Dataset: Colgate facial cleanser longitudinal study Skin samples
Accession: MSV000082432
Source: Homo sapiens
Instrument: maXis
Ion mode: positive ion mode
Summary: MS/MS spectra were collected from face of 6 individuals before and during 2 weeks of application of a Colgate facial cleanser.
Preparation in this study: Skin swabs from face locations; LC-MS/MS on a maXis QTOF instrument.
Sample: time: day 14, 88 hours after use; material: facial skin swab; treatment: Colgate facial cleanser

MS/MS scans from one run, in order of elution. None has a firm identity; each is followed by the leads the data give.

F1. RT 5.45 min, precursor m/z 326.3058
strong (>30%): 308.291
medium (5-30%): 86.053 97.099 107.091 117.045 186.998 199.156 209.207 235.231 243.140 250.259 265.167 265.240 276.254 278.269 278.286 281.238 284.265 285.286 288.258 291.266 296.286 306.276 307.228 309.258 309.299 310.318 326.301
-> Ion formula C20H40NO2+; adduct and structure open.

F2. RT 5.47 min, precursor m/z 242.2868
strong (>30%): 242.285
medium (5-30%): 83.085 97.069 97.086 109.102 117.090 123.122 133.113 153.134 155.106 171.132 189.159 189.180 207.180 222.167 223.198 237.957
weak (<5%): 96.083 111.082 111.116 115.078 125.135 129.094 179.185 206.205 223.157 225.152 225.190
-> Formula: undetermined. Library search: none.

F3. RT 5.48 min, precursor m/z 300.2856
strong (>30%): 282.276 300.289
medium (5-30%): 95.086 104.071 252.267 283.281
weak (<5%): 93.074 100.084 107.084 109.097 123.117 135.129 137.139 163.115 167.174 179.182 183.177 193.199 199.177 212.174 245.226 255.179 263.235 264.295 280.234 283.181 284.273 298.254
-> Mass differences fit H2O to 282.276. Fragments with one fitting formula: 95.086 C7H11+. Formula: undetermined. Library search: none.

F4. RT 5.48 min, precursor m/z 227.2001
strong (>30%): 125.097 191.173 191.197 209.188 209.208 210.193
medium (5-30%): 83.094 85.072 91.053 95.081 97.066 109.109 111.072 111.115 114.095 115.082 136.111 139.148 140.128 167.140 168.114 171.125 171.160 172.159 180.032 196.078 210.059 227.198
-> Ion C14H27O2+, likely [M+H]+ of C14H26O2; structure open. Much of the strong signal is not assigned to this ion.

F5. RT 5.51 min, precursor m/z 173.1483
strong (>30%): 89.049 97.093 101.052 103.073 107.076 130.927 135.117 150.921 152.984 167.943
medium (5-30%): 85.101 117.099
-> Formula: undetermined. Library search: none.

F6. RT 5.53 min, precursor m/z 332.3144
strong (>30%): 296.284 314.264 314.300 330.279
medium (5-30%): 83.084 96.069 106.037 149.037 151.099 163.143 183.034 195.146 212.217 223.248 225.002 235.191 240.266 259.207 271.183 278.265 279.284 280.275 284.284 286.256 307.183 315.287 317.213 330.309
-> Best ion formula, uncertain: C19H42NO3+. A better scan would help confirm this.

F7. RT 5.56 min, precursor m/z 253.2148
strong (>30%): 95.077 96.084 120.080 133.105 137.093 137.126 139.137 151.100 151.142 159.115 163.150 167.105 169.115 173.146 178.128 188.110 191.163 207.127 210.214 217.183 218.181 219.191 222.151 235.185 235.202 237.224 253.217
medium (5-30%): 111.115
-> Formula: undetermined. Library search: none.

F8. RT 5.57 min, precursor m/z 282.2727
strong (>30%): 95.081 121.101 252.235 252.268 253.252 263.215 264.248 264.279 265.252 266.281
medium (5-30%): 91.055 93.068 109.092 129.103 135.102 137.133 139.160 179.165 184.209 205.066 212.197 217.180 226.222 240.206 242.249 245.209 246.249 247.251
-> Formula: undetermined. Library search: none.

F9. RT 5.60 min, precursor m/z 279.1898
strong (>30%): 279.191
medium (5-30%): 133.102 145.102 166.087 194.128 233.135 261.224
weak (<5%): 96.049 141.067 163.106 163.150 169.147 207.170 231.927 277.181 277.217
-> Fragments with one fitting formula: 145.102 C11H13+, 133.102 C10H13+. Formula: undetermined. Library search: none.

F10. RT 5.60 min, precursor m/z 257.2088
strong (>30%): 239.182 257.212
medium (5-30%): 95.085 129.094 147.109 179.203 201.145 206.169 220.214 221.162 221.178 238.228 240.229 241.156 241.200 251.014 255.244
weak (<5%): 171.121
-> Best ion formula, uncertain: C15H29O3+. A better scan would help confirm this. Much of the strong signal is not assigned to this ion.

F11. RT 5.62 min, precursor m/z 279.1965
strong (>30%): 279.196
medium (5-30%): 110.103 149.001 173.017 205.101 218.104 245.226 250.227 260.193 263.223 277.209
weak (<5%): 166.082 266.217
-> Best ion formula, uncertain: C17H27O3+. A better scan would help confirm this.

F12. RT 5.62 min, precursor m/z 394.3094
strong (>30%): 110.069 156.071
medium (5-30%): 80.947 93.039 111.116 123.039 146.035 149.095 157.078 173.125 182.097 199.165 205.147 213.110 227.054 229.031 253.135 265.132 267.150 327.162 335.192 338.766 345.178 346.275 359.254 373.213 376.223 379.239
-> Fragments with one fitting formula: 111.116 C8H15+. Formula: undetermined. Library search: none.

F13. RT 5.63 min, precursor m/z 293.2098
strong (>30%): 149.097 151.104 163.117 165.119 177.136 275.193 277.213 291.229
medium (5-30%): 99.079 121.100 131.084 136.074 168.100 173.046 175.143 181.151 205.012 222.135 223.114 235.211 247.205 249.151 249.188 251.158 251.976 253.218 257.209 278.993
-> Mass differences fit CH2O2 to 247.205. Fragments with one fitting formula: 149.097 C10H13O+. Formula: undetermined. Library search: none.

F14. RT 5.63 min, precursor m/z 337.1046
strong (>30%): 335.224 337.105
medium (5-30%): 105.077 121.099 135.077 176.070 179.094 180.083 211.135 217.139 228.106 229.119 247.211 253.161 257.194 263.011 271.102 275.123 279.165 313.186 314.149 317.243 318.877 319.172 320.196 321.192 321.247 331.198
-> Ion formula C18H18NaO5+; adduct and structure open. Another ion of the same compound would help confirm this.

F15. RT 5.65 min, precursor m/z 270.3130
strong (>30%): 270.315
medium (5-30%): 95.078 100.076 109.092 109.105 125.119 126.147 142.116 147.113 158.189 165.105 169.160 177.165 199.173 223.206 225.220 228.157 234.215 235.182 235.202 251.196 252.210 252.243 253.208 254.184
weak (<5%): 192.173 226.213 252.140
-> Best ion formula, uncertain: C18H40N+. A better scan would help confirm this.

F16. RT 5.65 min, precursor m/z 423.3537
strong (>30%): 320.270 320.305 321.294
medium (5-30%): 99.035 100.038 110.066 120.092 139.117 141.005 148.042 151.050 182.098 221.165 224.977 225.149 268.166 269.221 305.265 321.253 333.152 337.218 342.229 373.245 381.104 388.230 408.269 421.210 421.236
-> Best ion formula, uncertain: C25H47N2O3+. A better scan would help confirm this. (p = 0.71).
Assigned peaks: 100.038 C4H6NO2+ | 151.050 C7H7N2O2+ | 221.165 C13H21N2O+ | 225.149 C13H21O3+ | 269.221 C15H29N2O2+ | 321.253 C19H33N2O2+
Candidates, with the chance of each: 27% CCCCCCC(O)CC=CCCCCCCCC(=O)NCCC[N+](C)(C)CC(=O)[O-] as [M+H-H2O]+ | 6% CCCCCC=CCC=CCCCCCCCC(=O)NCCC[N+](C)(C)CC(=O)[O-] as [M+H]+ | 67% something else

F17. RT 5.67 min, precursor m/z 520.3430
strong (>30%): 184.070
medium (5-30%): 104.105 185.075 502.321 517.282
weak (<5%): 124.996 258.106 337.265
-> Ion formula C26H51NO7P+; adduct and structure open. A better scan would help confirm this.

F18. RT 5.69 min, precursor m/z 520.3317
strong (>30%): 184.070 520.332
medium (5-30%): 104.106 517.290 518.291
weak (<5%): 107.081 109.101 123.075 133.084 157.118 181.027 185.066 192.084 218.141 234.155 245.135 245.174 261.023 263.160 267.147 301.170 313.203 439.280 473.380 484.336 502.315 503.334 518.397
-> Fragments with one fitting formula: 109.101 C8H13+, 104.106 C5H14NO+. Possible markers: 104.106 (choline). Formula: undetermined. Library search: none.

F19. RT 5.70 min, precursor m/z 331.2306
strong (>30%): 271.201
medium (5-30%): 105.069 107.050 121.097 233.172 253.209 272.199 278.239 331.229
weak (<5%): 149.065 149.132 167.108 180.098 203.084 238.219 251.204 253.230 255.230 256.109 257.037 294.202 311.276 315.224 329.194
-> Best ion formula, uncertain: C18H35O3S+. A better scan would help confirm this. Much of the strong signal is not assigned to this ion.
